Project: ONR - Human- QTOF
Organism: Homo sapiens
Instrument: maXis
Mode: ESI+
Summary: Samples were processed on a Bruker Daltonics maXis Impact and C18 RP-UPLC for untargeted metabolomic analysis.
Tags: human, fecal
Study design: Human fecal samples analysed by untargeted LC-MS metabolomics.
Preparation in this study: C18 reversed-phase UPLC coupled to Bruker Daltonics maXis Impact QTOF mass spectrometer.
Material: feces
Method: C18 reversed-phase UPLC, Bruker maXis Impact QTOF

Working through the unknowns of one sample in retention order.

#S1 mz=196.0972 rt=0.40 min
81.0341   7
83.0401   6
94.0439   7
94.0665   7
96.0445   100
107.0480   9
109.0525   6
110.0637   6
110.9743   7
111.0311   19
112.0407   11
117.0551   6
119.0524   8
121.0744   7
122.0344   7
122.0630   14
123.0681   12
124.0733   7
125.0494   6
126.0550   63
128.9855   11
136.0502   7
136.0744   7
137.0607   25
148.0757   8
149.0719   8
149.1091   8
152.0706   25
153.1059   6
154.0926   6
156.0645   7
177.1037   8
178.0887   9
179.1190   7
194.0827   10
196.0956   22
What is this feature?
Ion C10H14NO3+, likely [M+H]+ of C10H13NO3; structure open. Confidence 0.80.
Annotated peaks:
  m/z 196.0956 C10H14NO3+ (precursor)
  m/z 178.0887 C10H12NO2+
  m/z 156.0645 C7H10NO3+
  m/z 152.0706 C8H10NO2+
  m/z 148.0757 C9H10NO+
  m/z 137.0607 C8H9O2+
  m/z 136.0744 C8H10NO+
  m/z 126.0550 C6H8NO2+
  m/z 117.0551 C5H9O3+
  m/z 112.0407 C5H6NO2+
  m/z 107.0480 C7H7O+
  m/z 96.0445 C5H6NO+
  m/z 94.0665 C6H8N+
  m/z 81.0341 C5H5O+

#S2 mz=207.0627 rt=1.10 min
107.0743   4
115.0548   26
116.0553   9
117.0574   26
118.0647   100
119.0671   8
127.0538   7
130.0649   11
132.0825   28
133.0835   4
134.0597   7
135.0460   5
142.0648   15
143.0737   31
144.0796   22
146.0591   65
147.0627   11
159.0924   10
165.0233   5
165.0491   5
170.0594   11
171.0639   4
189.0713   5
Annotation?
Tentative composition C10H11N2OS+. The call may need more than this one scan. Confidence 0.52.
Annotated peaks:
  m/z 165.0491 C8H9N2S+
  m/z 159.0924 C10H11N2+
  m/z 146.0591 C9H8NO+
  m/z 144.0796 C10H10N+
  m/z 142.0648 C10H8N+
  m/z 134.0597 C8H8NO+
  m/z 132.0825 C9H10N+
  m/z 130.0649 C9H8N+
  m/z 127.0538 C10H7+
  m/z 118.0647 C8H8N+
  m/z 115.0548 C9H7+

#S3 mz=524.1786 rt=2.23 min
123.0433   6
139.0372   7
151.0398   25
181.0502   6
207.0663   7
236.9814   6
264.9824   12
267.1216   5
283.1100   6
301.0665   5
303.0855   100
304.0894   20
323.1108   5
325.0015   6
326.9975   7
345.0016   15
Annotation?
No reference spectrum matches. Formula candidates: C22H31NNaO12+, score 0.10.

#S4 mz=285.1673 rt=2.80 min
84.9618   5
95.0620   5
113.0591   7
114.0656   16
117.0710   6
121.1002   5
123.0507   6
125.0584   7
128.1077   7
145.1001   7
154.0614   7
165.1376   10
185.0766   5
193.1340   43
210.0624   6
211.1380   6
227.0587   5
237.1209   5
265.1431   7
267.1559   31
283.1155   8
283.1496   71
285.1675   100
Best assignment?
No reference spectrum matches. Formula candidates: C11H21N6O3+, score 0.37. Precursor loses H2O to 267.1559. Small ions: 95.0620 C5H7N2+.

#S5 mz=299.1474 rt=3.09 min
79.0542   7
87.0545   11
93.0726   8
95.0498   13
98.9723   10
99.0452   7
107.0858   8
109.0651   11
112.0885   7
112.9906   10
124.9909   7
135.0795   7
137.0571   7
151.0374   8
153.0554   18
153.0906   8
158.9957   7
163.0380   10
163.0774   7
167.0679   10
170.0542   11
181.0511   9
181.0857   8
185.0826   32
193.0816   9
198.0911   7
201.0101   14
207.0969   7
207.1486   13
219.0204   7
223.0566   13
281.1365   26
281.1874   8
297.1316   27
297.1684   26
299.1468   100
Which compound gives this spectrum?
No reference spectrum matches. Formula: undetermined. Precursor loses H2O to 281.1365, C6H10O4 to 153.0906. Small ions: 87.0545 C3H7N2O+.

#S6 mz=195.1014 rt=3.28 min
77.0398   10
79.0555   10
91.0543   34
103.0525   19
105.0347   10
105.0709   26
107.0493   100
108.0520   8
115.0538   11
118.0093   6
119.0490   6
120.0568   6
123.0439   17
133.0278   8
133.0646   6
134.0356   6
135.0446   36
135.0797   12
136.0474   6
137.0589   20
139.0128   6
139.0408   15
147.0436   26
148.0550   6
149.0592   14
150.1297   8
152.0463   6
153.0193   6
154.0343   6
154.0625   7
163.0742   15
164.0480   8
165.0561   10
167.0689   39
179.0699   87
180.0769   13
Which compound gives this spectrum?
Tentative composition C11H15O3+. Confidence 0.83.
Annotated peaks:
  m/z 179.0699 C10H11O3+
  m/z 165.0561 C9H9O3+
  m/z 163.0742 C10H11O2+
  m/z 149.0592 C9H9O2+
  m/z 147.0436 C9H7O2+
  m/z 139.0408 C7H7O3+
  m/z 137.0589 C8H9O2+
  m/z 135.0797 C9H11O+
  m/z 135.0446 C8H7O2+
  m/z 133.0646 C9H9O+
  m/z 133.0278 C8H5O2+
  m/z 123.0439 C7H7O2+
  m/z 119.0490 C8H7O+
  m/z 115.0538 C9H7+
  m/z 107.0493 C7H7O+
  m/z 105.0709 C8H9+
  m/z 105.0347 C7H5O+
  m/z 91.0543 C7H7+
  m/z 79.0555 C6H7+
  m/z 77.0398 C6H5+

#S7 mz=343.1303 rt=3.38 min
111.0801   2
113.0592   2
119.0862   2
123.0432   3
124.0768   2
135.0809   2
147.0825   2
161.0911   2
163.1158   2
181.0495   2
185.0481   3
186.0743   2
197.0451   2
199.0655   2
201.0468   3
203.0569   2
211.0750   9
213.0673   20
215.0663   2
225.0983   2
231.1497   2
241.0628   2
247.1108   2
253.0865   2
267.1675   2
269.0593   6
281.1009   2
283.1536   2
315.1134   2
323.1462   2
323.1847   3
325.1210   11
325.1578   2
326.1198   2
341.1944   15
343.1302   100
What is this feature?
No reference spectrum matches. Formula: undetermined. Precursor loses H2O to 325.1210. Small ions: 161.0911 C6H13N2O3+.

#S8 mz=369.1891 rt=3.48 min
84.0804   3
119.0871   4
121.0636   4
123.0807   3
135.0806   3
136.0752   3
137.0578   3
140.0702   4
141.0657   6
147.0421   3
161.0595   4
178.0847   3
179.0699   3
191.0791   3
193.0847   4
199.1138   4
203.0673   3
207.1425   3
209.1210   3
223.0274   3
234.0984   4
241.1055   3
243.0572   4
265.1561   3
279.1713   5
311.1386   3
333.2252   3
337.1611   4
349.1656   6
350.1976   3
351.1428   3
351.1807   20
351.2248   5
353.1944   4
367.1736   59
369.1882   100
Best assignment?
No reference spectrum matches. Formula candidates: C14H29N2O9+, score 0.58. The first would be C14H28N2O9 as [M+H]+. Assuming C14H29N2O9+: fragment formulas: 351.1807 C14H27N2O8+, 337.1611 C13H25N2O8+, 311.1386 C12H23O9+, 234.0984 C9H16NO6+, 179.0699 C10H11O3+, 161.0595 C10H9O2+, 147.0421 C4H7N2O4+, 141.0657 C6H9N2O2+, 140.0702 C7H10NO2+, 137.0578 C3H9N2O4+, 136.0752 C8H10NO+, 135.0806 C9H11O+, 123.0807 C8H11O+, 121.0636 C8H9O+, 119.0871 C9H11+, 84.0804 C5H10N+.
